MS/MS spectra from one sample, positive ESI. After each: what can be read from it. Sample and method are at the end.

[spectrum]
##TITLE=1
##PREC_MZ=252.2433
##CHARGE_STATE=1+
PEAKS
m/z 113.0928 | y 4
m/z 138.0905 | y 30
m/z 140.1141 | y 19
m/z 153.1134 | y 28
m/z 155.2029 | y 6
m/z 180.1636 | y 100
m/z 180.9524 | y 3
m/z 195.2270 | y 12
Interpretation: The ion is C15H30N3+. A better scan would help confirm this. Observed at 28.3 min.

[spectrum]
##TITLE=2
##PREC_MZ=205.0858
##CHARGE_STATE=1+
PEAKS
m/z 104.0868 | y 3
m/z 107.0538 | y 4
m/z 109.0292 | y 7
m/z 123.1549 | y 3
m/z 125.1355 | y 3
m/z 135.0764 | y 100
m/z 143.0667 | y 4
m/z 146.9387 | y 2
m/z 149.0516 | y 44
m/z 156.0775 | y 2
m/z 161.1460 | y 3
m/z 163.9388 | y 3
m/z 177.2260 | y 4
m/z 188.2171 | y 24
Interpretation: The ion is C12H13O3+. A better scan would help confirm this. Much of the strong signal is not assigned to this ion. Observed at 28.1 min.

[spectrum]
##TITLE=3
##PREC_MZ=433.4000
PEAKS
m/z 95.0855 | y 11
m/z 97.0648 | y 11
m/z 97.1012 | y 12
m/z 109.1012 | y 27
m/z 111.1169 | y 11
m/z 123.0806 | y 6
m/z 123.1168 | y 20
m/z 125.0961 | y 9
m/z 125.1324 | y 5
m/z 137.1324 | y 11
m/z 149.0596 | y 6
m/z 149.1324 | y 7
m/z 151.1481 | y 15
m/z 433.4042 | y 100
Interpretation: Low-mass fragments fit 151.1481 C11H19+, 149.1324 C11H17+, 137.1324 C10H17+, 125.1324 C9H17+, 123.1168 C9H15+, 111.1169 C8H15+, 109.1012 C8H13+, 97.1012 C7H13+, 95.0855 C7H11+. Observed at 28.5 min.

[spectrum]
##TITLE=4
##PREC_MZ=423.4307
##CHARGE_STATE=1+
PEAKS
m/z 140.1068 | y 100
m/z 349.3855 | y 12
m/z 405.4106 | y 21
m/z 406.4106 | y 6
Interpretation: Ion formula probably C27H55N2O+. Observed at 28.1 min.
Annotated peaks: 140.1068: C8H14NO+

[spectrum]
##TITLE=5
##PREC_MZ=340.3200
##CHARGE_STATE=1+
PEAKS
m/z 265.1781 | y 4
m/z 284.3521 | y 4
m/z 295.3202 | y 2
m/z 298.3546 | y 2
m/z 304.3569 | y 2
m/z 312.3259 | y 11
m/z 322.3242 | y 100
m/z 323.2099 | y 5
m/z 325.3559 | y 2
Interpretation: Ion formula probably C21H42NO2+. Much of the strong signal is not assigned to this ion. Observed at 27.9 min.

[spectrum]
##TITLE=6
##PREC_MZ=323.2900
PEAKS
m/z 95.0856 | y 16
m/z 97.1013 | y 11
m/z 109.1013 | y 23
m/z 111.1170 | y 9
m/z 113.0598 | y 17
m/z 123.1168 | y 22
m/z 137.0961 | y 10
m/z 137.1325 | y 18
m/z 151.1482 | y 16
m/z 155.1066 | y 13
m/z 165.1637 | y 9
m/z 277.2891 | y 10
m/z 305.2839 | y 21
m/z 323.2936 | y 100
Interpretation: Low-mass fragments fit 123.1168 C9H15+, 111.1170 C8H15+, 109.1013 C8H13+, 97.1013 C7H13+, 95.0856 C7H11+. Observed at 28.5 min.

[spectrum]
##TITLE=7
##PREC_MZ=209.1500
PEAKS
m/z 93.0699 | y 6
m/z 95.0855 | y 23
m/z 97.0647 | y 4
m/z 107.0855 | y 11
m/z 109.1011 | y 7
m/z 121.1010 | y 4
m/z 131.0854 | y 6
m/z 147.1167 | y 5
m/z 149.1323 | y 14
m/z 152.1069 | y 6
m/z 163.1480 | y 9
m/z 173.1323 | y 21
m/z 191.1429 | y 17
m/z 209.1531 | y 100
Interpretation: Unassigned. Observed at 27.7 min.

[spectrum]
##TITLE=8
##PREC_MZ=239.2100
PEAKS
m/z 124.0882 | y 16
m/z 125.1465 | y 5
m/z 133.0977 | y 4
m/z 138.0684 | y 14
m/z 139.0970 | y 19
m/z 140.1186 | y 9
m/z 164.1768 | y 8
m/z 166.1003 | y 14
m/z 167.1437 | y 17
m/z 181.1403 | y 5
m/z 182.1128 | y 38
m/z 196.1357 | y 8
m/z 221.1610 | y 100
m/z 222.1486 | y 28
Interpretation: Ion formula probably C14H27N2O+. A better scan would help confirm this. Much of the strong signal is not assigned to this ion. Observed at 28.3 min.

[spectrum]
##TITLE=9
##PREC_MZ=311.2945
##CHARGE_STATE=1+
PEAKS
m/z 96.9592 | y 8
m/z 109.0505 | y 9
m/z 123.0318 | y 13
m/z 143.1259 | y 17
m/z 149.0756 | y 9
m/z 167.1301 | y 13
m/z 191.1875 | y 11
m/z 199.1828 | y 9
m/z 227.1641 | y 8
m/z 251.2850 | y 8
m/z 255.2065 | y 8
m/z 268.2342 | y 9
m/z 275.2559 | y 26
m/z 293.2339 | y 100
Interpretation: The ion is C20H39O2+. A better scan would help confirm this. Much of the strong signal is not assigned to this ion. Observed at 28.4 min.

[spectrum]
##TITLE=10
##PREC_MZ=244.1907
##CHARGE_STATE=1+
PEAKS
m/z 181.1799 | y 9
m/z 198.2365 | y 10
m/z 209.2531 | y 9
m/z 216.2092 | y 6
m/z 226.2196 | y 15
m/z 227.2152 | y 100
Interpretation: The ion is C13H26NO3+. A better scan would help confirm this. Much of the strong signal is not assigned to this ion. Observed at 27.7 min.

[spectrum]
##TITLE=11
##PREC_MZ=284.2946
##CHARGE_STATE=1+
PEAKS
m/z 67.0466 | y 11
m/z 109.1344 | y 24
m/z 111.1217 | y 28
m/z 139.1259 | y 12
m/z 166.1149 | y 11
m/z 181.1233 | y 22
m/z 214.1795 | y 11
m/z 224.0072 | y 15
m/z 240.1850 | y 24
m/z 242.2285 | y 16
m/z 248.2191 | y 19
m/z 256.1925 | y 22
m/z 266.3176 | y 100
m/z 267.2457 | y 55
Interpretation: Ion formula probably C18H38NO+. Observed at 28.6 min.

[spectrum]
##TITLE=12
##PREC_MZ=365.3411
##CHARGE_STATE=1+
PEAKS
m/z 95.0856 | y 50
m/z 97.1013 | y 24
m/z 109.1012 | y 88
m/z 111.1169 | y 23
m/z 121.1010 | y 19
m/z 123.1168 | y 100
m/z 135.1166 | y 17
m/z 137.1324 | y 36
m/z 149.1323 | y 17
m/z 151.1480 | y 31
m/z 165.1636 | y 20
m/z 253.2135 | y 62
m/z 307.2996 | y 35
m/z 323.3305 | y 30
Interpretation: C24H45O2+; most likely C24H44O2 as [M+H]+. No structure assigned. Observed at 28.1 min.
Annotated peaks: 95.0856: C7H11+; 97.1013: C7H13+; 109.1012: C8H13+; 111.1169: C8H15+; 121.1010: C9H13+; 123.1168: C9H15+; 135.1166: C10H15+; 137.1324: C10H17+; 149.1323: C11H17+; 151.1480: C11H19+; 165.1636: C12H21+; 307.2996: C21H39O+ (loss of C3H6O); 323.3305: C22H43O+ (loss of C2H2O)

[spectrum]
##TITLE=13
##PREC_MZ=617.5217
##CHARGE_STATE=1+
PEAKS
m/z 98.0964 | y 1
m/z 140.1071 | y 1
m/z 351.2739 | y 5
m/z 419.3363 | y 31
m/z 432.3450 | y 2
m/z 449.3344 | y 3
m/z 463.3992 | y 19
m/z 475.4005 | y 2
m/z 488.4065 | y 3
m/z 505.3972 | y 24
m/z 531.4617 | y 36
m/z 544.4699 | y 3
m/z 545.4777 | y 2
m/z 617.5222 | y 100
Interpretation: Reads as inorganic or metal-containing ion. A better scan would help confirm this. Observed at 28.1 min.

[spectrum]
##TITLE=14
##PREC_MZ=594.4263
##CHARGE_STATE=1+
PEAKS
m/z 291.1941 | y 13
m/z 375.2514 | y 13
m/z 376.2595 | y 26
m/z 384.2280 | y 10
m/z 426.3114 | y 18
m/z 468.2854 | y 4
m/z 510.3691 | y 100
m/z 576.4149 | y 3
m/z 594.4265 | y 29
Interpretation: Formula candidates: C34H61NO5P+, score 0.43. Observed at 28.1 min.

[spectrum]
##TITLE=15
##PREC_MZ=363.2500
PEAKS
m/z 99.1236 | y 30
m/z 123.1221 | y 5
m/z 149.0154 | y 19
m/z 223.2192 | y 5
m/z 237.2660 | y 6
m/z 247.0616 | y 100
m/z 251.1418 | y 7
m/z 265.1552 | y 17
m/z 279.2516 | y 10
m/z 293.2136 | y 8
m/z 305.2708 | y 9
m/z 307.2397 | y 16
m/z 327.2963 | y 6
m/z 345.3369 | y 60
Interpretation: The ion is C22H35O4+. A better scan would help confirm this. Much of the strong signal is not assigned to this ion. Observed at 28.3 min.

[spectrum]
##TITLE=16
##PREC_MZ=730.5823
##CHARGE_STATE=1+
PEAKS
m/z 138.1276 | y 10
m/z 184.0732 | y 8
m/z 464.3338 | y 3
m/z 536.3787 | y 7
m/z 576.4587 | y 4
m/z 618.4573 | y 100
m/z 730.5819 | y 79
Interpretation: Formula candidates: C41H80NO9+, score 0.56. The first would be C41H79NO9 as [M+H]+. Assuming C41H80NO9+: peaks explained: 618.4573 C33H64NO9+, 536.3787 C27H54NO9+, 138.1276 C9H16N+. Observed at 28.0 min.

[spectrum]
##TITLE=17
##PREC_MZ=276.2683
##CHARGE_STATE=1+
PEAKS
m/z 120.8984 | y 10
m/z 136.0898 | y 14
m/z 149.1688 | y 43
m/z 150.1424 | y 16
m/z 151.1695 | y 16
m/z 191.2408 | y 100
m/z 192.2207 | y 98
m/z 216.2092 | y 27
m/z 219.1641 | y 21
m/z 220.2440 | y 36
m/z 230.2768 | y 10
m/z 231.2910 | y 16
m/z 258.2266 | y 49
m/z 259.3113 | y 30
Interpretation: Ion formula probably C19H34N+. A better scan would help confirm this. Much of the strong signal is not assigned to this ion. Observed at 28.5 min.

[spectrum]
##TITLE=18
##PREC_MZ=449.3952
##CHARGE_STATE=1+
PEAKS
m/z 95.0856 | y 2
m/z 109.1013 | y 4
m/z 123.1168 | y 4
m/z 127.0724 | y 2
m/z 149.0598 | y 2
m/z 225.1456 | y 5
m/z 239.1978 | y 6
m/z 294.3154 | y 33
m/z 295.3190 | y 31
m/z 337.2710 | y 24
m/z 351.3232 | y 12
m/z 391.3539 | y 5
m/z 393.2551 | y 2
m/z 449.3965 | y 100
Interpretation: Low-mass fragments fit 123.1168 C9H15+, 109.1013 C8H13+, 95.0856 C7H11+. Observed at 27.9 min.

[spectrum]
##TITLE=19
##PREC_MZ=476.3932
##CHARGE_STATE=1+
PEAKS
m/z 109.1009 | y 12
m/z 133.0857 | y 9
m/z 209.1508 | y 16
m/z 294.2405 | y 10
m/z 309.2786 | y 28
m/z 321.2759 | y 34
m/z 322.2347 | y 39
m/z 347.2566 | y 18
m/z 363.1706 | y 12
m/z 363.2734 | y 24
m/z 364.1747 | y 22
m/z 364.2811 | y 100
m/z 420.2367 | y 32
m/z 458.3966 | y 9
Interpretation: Ion formula probably C26H54NO6+. A better scan would help confirm this. Observed at 27.9 min.
Annotated peaks: 109.1009: C8H13+; 363.2734: C19H39O6+

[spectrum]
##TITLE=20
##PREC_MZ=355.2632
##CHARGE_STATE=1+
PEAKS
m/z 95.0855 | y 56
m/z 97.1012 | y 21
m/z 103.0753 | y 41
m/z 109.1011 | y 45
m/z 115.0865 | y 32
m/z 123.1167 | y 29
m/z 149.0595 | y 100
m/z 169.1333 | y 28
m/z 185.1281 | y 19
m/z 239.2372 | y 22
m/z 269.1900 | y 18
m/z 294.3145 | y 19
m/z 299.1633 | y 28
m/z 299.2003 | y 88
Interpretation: Mass differences fit C4H8 to 299.2003. Low-mass fragments fit 123.1167 C9H15+, 115.0865 C5H11N2O+, 109.1011 C8H13+, 97.1012 C7H13+, 95.0855 C7H11+. Observed at 28.3 min.

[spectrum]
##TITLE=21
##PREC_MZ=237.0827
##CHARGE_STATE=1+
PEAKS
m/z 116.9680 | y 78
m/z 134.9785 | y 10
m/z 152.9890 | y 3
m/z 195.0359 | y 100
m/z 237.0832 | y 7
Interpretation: Likely calcium adduct ion: CaC8H21O3S+. Observed at 27.8 min.

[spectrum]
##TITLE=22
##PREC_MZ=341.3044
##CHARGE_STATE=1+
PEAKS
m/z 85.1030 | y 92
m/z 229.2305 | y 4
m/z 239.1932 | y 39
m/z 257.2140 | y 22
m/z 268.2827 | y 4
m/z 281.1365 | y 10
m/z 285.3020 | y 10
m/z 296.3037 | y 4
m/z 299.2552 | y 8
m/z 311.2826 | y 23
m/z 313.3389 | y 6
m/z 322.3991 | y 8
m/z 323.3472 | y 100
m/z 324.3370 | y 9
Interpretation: Ion formula probably C21H41O3+. Much of the strong signal is not assigned to this ion. Observed at 27.8 min.

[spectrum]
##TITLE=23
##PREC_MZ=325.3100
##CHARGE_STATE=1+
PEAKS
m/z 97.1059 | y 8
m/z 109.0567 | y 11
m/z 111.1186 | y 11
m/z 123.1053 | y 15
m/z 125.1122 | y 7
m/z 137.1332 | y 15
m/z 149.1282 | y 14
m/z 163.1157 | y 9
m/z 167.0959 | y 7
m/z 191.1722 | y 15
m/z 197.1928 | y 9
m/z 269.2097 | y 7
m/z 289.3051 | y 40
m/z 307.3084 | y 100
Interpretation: The ion is C21H41O2+. A better scan would help confirm this. Much of the strong signal is not assigned to this ion. Observed at 28.5 min.

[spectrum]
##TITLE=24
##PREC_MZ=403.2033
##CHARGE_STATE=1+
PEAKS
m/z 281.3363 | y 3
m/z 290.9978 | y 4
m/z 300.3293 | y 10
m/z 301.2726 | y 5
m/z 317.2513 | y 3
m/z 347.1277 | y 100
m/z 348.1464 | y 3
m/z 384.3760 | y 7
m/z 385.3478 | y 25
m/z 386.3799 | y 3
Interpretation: Ion formula probably C23H32O4P+. A better scan would help confirm this. Much of the strong signal is not assigned to this ion. Observed at 28.0 min.

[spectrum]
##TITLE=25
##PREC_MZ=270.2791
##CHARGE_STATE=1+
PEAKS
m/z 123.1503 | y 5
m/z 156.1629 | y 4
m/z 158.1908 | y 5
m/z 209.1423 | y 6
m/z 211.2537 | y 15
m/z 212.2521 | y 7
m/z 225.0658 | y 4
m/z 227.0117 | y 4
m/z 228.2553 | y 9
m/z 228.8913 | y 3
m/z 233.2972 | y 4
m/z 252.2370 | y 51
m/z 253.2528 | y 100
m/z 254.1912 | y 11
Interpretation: Ion formula probably C17H36NO+. Observed at 28.4 min.
Annotated peaks: 158.1908: C10H24N+; 253.2528: C17H33O+ (loss of NH3)

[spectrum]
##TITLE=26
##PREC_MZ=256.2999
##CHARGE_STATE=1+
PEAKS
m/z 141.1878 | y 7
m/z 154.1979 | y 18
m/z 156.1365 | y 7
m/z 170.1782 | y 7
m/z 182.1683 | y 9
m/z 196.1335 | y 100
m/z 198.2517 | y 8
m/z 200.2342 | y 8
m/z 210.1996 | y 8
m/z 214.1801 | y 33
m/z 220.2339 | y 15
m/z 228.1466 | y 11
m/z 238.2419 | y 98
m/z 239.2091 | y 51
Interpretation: Ion formula probably C17H38N+. A better scan would help confirm this. Much of the strong signal is not assigned to this ion. Observed at 28.3 min.

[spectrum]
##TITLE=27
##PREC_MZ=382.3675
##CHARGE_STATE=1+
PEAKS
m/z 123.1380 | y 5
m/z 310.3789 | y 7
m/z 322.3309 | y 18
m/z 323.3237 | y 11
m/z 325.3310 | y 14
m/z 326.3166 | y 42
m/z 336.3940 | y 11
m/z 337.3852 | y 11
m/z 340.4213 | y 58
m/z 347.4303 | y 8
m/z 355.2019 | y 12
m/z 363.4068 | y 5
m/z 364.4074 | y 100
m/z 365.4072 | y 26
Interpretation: Ion formula probably C24H48NO2+. Much of the strong signal is not assigned to this ion. Observed at 28.6 min.

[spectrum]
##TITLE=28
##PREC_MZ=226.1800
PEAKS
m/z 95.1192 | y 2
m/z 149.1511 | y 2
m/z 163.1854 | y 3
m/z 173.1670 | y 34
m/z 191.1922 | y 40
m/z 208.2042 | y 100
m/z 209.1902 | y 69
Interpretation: Ion formula probably C13H24NO2+. Another ion of the same compound would help confirm this. Much of the strong signal is not assigned to this ion. Observed at 27.7 min.

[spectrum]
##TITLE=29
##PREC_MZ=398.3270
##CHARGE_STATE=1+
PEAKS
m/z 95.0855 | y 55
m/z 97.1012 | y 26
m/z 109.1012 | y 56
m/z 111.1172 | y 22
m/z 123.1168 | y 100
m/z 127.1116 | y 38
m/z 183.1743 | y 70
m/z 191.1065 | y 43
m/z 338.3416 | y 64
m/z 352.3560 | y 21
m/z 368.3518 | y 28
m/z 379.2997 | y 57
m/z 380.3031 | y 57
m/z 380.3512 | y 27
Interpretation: Low-mass fragments fit 123.1168 C9H15+, 111.1172 C8H15+, 109.1012 C8H13+, 97.1012 C7H13+, 95.0855 C7H11+. Formula candidates: C23H44NO4+, score 0.19. Observed at 27.8 min.

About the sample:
Sample origin: Homo sapiens
Instrument: LTQ Orbitrap Velos
Time: 0 h
Method: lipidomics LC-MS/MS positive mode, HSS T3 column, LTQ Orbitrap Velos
Treatment: mock infection
Material: primary human airway epithelial cells
Study: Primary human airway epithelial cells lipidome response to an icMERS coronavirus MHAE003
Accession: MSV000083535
